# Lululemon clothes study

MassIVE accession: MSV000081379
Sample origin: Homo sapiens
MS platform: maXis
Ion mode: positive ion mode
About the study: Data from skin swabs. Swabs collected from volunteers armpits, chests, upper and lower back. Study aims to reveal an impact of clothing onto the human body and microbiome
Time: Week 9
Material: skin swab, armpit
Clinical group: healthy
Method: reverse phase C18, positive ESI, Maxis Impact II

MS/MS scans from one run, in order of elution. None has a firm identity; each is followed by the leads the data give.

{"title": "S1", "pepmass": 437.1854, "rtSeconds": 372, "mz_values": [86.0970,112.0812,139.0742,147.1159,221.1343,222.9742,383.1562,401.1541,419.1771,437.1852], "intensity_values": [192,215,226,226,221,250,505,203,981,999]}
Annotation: Precursor loses H2O to 419.1771, 3 H2O to 383.1562. Fragments with one fitting formula: 86.0970 C5H12N+. Commonly read as 86.0970 (leucine or isoleucine immonium), though other structures fit. Formula candidates: C18H34N2O6PS+, score 0.15.

{"title": "S2", "pepmass": 465.2468, "rtSeconds": 373, "mz_values": [91.0520,123.1159,217.1251,259.0470,324.1353,385.2927,386.2943,437.1533,450.4564,463.3124], "intensity_values": [115,134,122,126,119,999,226,126,130,130], "annotation": ["","","C11H21O2S+","C7H15O8S+","","C20H42NaO5+ (loss of SO3)","","","",""]}
Annotation: Tentatively CCCCCCCCCCCCOCCOCCOCCOCCOS(=O)(=O)O or a related isomer (C20H42O8S, [M+Na]+). Class: Organic sulfuric acids and derivatives. Another ion of the same compound would help confirm this. Confidence 0.65.

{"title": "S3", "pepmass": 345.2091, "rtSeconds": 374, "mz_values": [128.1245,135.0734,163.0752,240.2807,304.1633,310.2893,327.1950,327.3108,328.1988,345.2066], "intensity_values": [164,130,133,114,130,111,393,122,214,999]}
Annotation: Tentative composition C21H29O4+. This scan alone may not settle the call.

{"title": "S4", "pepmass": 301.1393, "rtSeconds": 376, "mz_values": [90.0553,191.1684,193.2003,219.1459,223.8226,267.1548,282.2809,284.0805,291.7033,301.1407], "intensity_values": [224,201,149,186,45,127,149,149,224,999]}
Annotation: Tentative composition C16H22NaO4+. This scan alone may not settle the call. Much of the strong signal is not assigned to this ion.

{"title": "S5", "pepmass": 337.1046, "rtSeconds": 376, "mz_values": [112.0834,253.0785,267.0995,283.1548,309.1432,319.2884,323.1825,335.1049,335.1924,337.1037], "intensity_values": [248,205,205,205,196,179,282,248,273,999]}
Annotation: Tentative composition C18H18NaO5+. Another ion of the same compound would help confirm this. Much of the strong signal is not assigned to this ion.

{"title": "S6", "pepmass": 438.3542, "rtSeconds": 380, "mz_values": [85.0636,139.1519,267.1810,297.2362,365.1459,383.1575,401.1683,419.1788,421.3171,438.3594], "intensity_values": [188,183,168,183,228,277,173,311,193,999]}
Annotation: Tentative composition C26H48NO4+. This scan alone may not settle the call.

{"title": "S7", "pepmass": 315.2517, "rtSeconds": 381, "mz_values": [95.0846,97.0658,103.0387,135.1188,149.0616,205.1947,223.2062,241.2157,297.2421,315.2533], "intensity_values": [391,335,363,342,531,657,999,342,740,978], "annotation": ["C7H11+","C6H9O+","C4H7O3+","C10H15+ (loss of C8H20O4)","","C15H25+ (loss of C3H10O4)","C15H27O+ (loss of C3H8O3)","C15H29O2+ (loss of C3H6O2)","C18H33O3+ (loss of H2O)","C18H35O4+ precursor"]}
Annotation: Likely the lipid MG 15:1 (C18H34O4, [M+H]+). Confidence 0.74.

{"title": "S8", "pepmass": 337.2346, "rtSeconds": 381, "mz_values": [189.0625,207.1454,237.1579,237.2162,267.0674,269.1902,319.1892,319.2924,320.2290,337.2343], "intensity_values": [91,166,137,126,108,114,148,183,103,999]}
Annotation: The ion is C18H34NaO4+. Another ion of the same compound would help confirm this.

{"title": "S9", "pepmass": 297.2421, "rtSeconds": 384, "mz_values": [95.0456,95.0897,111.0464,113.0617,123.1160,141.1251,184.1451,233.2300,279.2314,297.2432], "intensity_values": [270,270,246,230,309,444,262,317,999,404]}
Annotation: The ion is C18H33O3+.

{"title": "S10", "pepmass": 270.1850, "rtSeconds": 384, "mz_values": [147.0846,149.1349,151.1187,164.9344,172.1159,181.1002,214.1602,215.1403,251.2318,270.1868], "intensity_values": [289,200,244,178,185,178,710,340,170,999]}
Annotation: Tentative composition C18H24NO+.

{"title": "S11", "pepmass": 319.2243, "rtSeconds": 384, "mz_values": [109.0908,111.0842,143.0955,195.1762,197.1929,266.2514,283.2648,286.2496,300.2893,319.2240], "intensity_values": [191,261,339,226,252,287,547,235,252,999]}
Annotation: Tentative composition C20H31O3+. This scan alone may not settle the call. Much of the strong signal is not assigned to this ion.

{"title": "S12", "pepmass": 303.2521, "rtSeconds": 387, "mz_values": [85.1031,95.0708,95.0863,99.1149,193.1974,211.2045,212.2054,229.2145,273.1150,285.2416], "intensity_values": [223,283,223,270,344,999,243,263,223,803], "annotation": ["C6H13+","","C7H11+","","C14H25+ (loss of C3H10O4)","C14H27O+ (loss of C3H8O3)","","C14H29O2+ (loss of C3H6O2)","","C17H33O3+ (loss of H2O)"]}
Annotation: A weak lead: MG 14:0, C17H34O4, [M+H]+. Confidence 0.56.

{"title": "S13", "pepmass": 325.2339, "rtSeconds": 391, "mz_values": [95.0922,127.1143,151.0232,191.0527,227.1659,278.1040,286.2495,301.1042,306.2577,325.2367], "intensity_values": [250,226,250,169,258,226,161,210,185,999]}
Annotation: The ion is C17H34NaO4+. Another ion of the same compound would help confirm this.

{"title": "S14", "pepmass": 227.1992, "rtSeconds": 392, "mz_values": [125.0960,129.0893,139.1119,171.1380,191.1799,192.1819,204.1039,209.1906,210.1960,227.1986], "intensity_values": [209,180,310,159,999,278,151,321,177,541], "annotation": ["C8H13O+ (loss of C6H14O)","C7H13O2+ (loss of C7H14)","C9H15O+ (loss of C5H12O)","C10H19O2+ (loss of C4H8)","C14H23+ (loss of 2 H2O)","","","C14H25O+ (loss of H2O)","","C14H27O2+ precursor"]}
Annotation: Likely formula C14H26O2 ([M+H]+, ion C14H27O2+). Class: Lactones. Confidence 0.81.
Structure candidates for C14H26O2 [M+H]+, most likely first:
- gamma-Tetradecalactone, CCCCCCCCCCC1CCC(=O)O1 0.29
- delta-Tetradecalactone, CCCCCCCCCC1CCCC(=O)O1 0.16
- 5-(5-methylnonyl)oxolan-2-one, CCCCC(C)CCCCC1CCC(=O)O1 0.06
- 10-pentyloxecan-2-one, CCCCCC1CCCCCCCC(=O)O1 0.03
- none of these 0.46

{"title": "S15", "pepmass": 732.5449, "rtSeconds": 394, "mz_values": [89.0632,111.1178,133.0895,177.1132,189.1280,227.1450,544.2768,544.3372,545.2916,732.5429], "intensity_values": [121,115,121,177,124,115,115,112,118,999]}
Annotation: Tentative composition C36H78NO13+. This scan alone may not settle the call.

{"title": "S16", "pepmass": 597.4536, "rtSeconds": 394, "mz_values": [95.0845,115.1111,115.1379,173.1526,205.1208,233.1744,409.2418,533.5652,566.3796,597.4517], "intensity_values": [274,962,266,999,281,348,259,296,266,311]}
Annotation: Tentative composition C31H65O10+. This scan alone may not settle the call. Much of the strong signal is not assigned to this ion.

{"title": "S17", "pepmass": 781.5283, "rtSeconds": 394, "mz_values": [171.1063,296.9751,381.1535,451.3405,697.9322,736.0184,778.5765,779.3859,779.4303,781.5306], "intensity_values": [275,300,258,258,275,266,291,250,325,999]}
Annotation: Tentative composition C38H78NaO14+. Another ion of the same compound would help confirm this. Much of the strong signal is not assigned to this ion.

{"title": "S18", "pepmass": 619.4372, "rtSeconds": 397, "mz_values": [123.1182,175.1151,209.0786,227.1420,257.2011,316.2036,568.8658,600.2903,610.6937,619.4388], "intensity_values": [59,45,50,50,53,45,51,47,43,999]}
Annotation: Tentative composition C31H64NaO10+. Another ion of the same compound would help confirm this.

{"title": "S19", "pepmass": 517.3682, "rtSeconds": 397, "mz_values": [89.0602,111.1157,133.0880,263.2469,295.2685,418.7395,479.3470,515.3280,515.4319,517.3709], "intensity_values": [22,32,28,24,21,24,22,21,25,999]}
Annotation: Tentative composition C26H54NaO8+. Another ion of the same compound would help confirm this.

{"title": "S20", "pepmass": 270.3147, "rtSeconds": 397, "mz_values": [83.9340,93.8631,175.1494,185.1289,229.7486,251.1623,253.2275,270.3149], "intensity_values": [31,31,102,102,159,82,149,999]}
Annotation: Tentative composition C18H40N+.

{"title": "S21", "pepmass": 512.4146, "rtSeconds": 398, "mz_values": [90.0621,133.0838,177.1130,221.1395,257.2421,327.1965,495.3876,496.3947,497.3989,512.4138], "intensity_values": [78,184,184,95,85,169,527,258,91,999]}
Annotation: [M+NH4]+ of C26H54O8; probably Dodecylheptaglycol, CCCCCCCCCCCCOCCOCCOCCOCCOCCOCCOCCO or a near isomer.

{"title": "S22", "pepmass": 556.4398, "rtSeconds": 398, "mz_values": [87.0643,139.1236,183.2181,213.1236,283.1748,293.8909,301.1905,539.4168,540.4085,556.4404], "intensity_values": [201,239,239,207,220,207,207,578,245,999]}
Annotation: Tentative composition C28H62NO9+.

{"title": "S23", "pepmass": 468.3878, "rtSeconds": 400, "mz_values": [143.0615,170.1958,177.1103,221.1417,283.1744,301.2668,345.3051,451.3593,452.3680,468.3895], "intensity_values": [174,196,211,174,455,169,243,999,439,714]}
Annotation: Tentative composition C24H54NO7+. Another ion of the same compound would help confirm this.

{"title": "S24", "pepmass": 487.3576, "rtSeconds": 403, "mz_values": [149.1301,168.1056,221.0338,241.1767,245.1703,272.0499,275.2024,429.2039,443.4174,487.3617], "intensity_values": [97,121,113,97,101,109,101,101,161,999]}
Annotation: Tentative composition C25H52NaO7+. Another ion of the same compound would help confirm this.

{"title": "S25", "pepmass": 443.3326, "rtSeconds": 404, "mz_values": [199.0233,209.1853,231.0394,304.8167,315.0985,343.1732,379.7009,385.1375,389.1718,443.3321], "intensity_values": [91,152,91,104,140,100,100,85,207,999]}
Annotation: Tentative composition C23H48NaO6+. Another ion of the same compound would help confirm this.

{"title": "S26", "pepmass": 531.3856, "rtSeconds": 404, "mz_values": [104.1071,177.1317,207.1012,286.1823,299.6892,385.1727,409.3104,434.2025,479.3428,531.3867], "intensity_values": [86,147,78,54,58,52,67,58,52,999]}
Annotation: Tentative composition C27H56NaO8+. Another ion of the same compound would help confirm this.

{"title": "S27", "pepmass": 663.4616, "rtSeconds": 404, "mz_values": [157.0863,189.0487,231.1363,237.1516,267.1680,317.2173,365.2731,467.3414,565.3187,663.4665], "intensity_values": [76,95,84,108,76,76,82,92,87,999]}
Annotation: Tentative composition C33H68NaO11+. Another ion of the same compound would help confirm this.

{"title": "S28", "pepmass": 317.2673, "rtSeconds": 405, "mz_values": [83.0842,95.0859,97.0988,98.1005,109.1033,123.1176,150.0654,225.2200,296.1967,299.2571], "intensity_values": [230,678,230,236,351,454,212,999,224,823], "annotation": ["C6H11+","C7H11+","","","","C9H15+ (loss of C9H22O4)","","C15H29O+ (loss of C3H8O3)","","C18H35O3+ (loss of H2O)"]}
Annotation: Likely formula C18H36O4 ([M+H]+, ion C18H37O4+). Confidence 0.79.

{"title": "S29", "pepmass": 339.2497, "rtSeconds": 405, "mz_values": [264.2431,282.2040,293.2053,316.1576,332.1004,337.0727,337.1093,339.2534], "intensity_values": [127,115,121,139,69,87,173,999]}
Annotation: Tentative composition C18H36NaO4+. Another ion of the same compound would help confirm this.

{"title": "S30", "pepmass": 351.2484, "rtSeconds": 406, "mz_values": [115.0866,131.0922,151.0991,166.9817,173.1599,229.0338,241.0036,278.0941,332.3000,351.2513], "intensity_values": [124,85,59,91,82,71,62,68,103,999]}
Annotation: The ion is C19H36NaO4+. Another ion of the same compound would help confirm this.

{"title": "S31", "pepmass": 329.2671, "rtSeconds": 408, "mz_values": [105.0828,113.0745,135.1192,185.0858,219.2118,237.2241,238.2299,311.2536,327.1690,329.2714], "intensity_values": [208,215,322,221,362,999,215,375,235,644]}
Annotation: A weak lead: MG 16:1, C19H36O4, [M+H]+. Much of the strong signal is not assigned to this ion.

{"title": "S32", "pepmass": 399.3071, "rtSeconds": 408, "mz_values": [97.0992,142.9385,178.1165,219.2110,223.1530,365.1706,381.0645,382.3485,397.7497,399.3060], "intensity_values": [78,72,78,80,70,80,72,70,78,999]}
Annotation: Tentative composition C21H44NaO5+. Another ion of the same compound would help confirm this.

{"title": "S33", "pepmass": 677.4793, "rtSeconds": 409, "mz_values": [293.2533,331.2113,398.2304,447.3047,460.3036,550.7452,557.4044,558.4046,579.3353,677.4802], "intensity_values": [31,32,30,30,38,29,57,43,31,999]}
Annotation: The ion is C34H70NaO11+. Another ion of the same compound would help confirm this.

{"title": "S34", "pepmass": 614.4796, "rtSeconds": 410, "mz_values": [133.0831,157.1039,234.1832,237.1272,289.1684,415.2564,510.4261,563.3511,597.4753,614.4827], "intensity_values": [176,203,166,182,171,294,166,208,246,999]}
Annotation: Tentative composition C31H68NO10+. This scan alone may not settle the call.
